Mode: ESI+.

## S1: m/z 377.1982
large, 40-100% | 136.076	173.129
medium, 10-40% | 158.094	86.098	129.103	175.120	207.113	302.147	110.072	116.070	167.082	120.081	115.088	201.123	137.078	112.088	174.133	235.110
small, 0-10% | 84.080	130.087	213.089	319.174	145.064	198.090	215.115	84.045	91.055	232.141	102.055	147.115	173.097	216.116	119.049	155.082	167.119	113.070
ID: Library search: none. No formula scored well. Fragments with one fitting formula: 116.070 C5H10NO2+, 115.088 C5H11N2O+, 102.055 C4H8NO2+, 91.055 C7H7+, 86.098 C5H12N+, 84.080 C5H10N+, 84.045 C4H6NO+. Commonly read as 86.098 (leucine or isoleucine immonium), though other structures fit. Observed at 3.2 min.

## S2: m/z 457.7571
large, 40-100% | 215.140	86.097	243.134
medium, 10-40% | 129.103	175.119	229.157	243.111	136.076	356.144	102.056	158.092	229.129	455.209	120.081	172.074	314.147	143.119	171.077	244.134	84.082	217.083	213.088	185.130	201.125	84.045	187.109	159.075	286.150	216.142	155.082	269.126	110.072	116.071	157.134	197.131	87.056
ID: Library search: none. No formula scored well. Fragments with one fitting formula: 171.077 C7H11N2O3+, 143.119 C7H15N2O+, 116.071 C5H10NO2+, 102.056 C4H8NO2+, 87.056 C3H7N2O+, 86.097 C5H12N+, 84.082 C5H10N+, 84.045 C4H6NO+. Commonly read as 86.097 (leucine or isoleucine immonium), though other structures fit. Observed at 3.5 min.

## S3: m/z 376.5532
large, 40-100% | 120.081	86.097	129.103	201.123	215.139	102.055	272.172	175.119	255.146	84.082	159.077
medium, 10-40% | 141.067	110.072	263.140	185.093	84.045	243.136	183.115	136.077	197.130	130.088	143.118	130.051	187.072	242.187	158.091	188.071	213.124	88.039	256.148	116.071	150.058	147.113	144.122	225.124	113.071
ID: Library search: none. No formula scored well. Fragments with one fitting formula: 159.077 C6H11N2O3+, 147.113 C6H15N2O2+, 136.077 C8H10NO+, 130.088 C6H12NO2+, 130.051 C5H8NO3+, 116.071 C5H10NO2+, 113.071 C5H9N2O+, 102.055 C4H8NO2+, 88.039 C3H6NO2+, 86.097 C5H12N+, 84.082 C5H10N+, 84.045 C4H6NO+. Commonly read as 136.077 (tyrosine immonium), 86.097 (leucine or isoleucine immonium), 84.082 (lysine or pipecolate immonium), though other structures fit. Observed at 3.6 min.

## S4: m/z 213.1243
large, 40-100% | 116.071 [C5H10NO2+ (loss of C5H7NO)]
medium, 10-40% | 84.082 [C5H10N+ (loss of C5H7NO3)]	213.126 [C10H17N2O3+ (precursor)]	110.071	129.102	98.060 [C5H8NO+ (loss of C5H9NO2)]
small, 0-10% | 86.096 [C5H12N+ (loss of C5H5NO3)]	136.077 [C8H10NO+ (loss of C2H7NO2)]	84.045 [C4H6NO+ (loss of C6H11NO2)]	122.070	175.122	125.070	83.060 [C4H7N2+ (loss of C6H10O3)]	120.081	124.076 [C7H10NO+ (loss of C3H7NO2)]
ID: Tentative composition C10H17N2O3+. Observed at 0.9 min.

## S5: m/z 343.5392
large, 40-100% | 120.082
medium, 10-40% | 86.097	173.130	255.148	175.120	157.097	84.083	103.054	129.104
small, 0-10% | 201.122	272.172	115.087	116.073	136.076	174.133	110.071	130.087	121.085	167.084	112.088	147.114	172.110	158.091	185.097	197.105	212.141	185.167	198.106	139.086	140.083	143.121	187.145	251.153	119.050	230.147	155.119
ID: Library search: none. No formula scored well. Fragments with one fitting formula: 115.087 C5H11N2O+, 103.054 C8H7+, 86.097 C5H12N+. Commonly read as 86.097 (leucine or isoleucine immonium), though other structures fit. Observed at 3.7 min.

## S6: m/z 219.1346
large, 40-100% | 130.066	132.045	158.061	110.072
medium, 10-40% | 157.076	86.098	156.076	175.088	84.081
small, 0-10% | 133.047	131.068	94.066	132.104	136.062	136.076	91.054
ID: Tentatively Serylleucine, CC(C)CC(NC(=O)C(N)CO)C(=O)O or a related isomer (C9H18N2O4, [M+H]+). Much of the strong signal is not assigned to this ion. Observed at 1.6 min.

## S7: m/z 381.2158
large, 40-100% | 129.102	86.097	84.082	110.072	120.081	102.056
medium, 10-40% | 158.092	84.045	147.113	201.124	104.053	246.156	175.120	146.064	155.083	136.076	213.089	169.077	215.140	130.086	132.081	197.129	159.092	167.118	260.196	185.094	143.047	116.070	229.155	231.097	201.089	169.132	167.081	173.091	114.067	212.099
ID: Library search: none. No formula scored well. Fragments with one fitting formula: 159.092 C10H11N2+, 147.113 C6H15N2O2+, 116.070 C5H10NO2+, 102.056 C4H8NO2+, 86.097 C5H12N+, 84.082 C5H10N+, 84.045 C4H6NO+. Commonly read as 159.092 (tryptophan immonium), 86.097 (leucine or isoleucine immonium), 84.082 (lysine or pipecolate immonium), though other structures fit. Observed at 3.5 min.

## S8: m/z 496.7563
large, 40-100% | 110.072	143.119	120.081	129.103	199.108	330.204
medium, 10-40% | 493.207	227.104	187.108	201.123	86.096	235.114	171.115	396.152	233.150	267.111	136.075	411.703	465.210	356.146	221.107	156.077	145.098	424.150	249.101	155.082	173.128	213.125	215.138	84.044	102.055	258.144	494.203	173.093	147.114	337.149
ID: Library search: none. No formula scored well. Fragments with one fitting formula: 102.055 C4H8NO2+, 86.096 C5H12N+. Commonly read as 86.096 (leucine or isoleucine immonium), though other structures fit. Observed at 3.6 min.

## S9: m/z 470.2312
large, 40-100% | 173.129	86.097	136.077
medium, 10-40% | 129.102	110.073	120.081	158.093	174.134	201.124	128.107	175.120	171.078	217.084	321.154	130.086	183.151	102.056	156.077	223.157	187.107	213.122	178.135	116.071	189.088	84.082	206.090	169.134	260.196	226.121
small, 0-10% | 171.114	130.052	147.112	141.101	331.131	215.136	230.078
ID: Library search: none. No formula scored well. Fragments with one fitting formula: 158.093 C6H12N3O2+, 116.071 C5H10NO2+, 102.056 C4H8NO2+, 86.097 C5H12N+, 84.082 C5H10N+. Commonly read as 86.097 (leucine or isoleucine immonium), though other structures fit. Observed at 3.3 min.

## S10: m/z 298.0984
large, 40-100% | 136.063 [C5H6N5+ (loss of C6H10O3S)]	164.094 [C7H10N5+ (loss of C4H6O3S)]
medium, 10-40% | 137.066
small, 0-10% | 175.120	110.071 [C5H8N3+ (loss of C6H8N2O3S)]	129.102	165.095	229.155	120.081	84.081	130.063	156.077	86.096	75.026	84.045	183.112	119.037
ID: [M+H]+ of C11H15N5O3S; probably 5'-methylthioadenosine, CSCC1OC(n2cnc3c(N)ncnc32)C(O)C1O or a near isomer. Observed at 3.1 min.
Chance of each structure for C11H15N5O3S [M+H]+: 5'-methylthioadenosine, CSCC1OC(n2cnc3c(N)ncnc32)C(O)C1O (0.36) | not listed (0.64)

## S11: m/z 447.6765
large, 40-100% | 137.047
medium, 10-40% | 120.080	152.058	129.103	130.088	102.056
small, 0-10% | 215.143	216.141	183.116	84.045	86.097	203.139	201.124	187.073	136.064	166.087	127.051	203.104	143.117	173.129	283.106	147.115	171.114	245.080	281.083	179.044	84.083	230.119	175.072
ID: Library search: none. No formula scored well. Fragments with one fitting formula: 130.088 C6H12NO2+, 127.051 C5H7N2O2+, 102.056 C4H8NO2+, 86.097 C5H12N+, 84.045 C4H6NO+. Observed at 1.5 min.

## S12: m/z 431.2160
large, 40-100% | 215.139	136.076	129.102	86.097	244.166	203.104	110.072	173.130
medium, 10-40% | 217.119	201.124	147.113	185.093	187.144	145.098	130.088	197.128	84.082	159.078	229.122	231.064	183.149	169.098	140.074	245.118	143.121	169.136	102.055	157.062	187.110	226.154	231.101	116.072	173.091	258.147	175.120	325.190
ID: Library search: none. No formula scored well. Fragments with one fitting formula: 169.136 C9H17N2O+, 147.113 C6H15N2O2+, 130.088 C6H12NO2+, 116.072 C5H10NO2+, 102.055 C4H8NO2+, 86.097 C5H12N+, 84.082 C5H10N+. Commonly read as 86.097 (leucine or isoleucine immonium), 84.082 (lysine or pipecolate immonium), though other structures fit. Observed at 3.3 min.

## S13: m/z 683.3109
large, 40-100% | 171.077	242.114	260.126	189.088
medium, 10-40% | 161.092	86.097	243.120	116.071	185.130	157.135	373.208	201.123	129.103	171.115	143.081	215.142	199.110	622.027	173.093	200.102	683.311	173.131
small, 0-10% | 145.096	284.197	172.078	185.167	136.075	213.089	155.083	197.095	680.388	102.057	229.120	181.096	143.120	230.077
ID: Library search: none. No formula scored well. Fragments with one fitting formula: 161.092 C6H13N2O3+, 116.071 C5H10NO2+, 86.097 C5H12N+. Commonly read as 86.097 (leucine or isoleucine immonium), though other structures fit. Observed at 3.7 min.

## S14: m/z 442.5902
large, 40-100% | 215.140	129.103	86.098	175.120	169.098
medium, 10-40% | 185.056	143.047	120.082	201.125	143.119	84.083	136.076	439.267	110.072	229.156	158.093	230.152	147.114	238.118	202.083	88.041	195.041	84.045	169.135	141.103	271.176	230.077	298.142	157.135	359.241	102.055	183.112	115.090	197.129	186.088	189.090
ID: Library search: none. No formula scored well. Fragments with one fitting formula: 157.135 C8H17N2O+, 102.055 C4H8NO2+, 86.098 C5H12N+, 84.045 C4H6NO+. Commonly read as 86.098 (leucine or isoleucine immonium), 84.045 (glutamate or glutamine fragment), though other structures fit. Observed at 3.6 min.

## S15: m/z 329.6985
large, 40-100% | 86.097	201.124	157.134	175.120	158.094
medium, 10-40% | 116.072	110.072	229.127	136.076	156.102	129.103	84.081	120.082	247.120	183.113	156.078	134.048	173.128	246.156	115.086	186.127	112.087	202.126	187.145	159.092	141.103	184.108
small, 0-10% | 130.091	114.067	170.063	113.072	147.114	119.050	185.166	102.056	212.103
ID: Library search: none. No formula scored well. Fragments with one fitting formula: 116.072 C5H10NO2+, 115.086 C5H11N2O+, 113.072 C5H9N2O+, 102.056 C4H8NO2+, 86.097 C5H12N+, 84.081 C5H10N+. Commonly read as 86.097 (leucine or isoleucine immonium), 84.081 (lysine or pipecolate immonium), though other structures fit. Observed at 3.5 min.

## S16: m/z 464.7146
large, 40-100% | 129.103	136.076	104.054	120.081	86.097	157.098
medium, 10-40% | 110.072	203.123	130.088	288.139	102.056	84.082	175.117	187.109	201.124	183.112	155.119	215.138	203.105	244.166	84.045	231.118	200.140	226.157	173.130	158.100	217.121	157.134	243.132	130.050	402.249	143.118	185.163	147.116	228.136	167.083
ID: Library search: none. No formula scored well. Fragments with one fitting formula: 130.088 C6H12NO2+, 130.050 C5H8NO3+, 102.056 C4H8NO2+, 86.097 C5H12N+, 84.082 C5H10N+, 84.045 C4H6NO+. Commonly read as 86.097 (leucine or isoleucine immonium), 84.082 (lysine or pipecolate immonium), 84.045 (glutamate or glutamine fragment), though other structures fit. Observed at 3.5 min.

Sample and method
Species: Kyphosus
Instrument: maXis
Study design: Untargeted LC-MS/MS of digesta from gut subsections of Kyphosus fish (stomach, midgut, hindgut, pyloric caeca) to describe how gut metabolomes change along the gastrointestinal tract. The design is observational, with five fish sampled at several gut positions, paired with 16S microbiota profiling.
Gut section: pyloric caeca
Method: polar C18, ESI positive, DDA, maXis HD
Material: gut digesta
Extract: 50% MeOH/H2O
Data set: Fishgut Samples from Kona June 2019
